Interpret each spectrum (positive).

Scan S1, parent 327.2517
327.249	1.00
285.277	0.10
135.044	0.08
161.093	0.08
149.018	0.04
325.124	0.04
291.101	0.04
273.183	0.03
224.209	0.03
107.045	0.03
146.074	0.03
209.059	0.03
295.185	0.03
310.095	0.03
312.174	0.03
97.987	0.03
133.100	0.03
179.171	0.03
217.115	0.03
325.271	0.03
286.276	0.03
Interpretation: Tentative composition C19H35O4+. Another ion of the same compound would help confirm this. Eluted at 6.3 min.

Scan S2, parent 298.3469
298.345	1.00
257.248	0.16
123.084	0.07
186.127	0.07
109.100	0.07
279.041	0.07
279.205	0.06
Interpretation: Tentative composition C20H44N+. Eluted at 6.0 min.

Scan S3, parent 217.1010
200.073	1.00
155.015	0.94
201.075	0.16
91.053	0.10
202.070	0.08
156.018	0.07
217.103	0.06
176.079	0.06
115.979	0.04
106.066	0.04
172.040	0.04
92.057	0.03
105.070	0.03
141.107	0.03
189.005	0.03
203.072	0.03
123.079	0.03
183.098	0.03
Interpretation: C9H17N2O2S+; most likely C9H13NO2S as [M+NH4]+. No structure assigned. Some main peaks are unassigned, so the spectrum may be mixed. Eluted at 3.8 min.

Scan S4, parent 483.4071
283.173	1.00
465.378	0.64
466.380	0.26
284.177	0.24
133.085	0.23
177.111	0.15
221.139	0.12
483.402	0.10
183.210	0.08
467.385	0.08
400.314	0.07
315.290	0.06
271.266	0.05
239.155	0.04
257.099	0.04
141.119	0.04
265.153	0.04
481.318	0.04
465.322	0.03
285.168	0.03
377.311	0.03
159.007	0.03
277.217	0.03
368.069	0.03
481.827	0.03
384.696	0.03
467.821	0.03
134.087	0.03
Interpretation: C25H56NO7+; most likely C25H52O7 as [M+NH4]+. No structure assigned. Class: Organooxygen compounds. What was isolated is the M+1 isotope of that ion. Eluted at 6.9 min.

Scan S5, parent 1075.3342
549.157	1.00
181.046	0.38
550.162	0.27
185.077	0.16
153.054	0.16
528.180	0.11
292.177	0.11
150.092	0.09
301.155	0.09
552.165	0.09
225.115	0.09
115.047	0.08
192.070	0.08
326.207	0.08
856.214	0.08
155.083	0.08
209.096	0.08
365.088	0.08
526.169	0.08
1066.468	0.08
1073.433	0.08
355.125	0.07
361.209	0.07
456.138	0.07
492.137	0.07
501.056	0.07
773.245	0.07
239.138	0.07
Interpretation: Tentative composition C48H60NaO26+. Another ion of the same compound would help confirm this. Some main peaks are unassigned, so the spectrum may be mixed. Eluted at 3.3 min.

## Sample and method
Source: Homo sapiens
Instrument: maXis
Preparation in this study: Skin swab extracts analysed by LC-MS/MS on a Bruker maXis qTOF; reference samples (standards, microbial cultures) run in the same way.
Material: skin swab
Dataset: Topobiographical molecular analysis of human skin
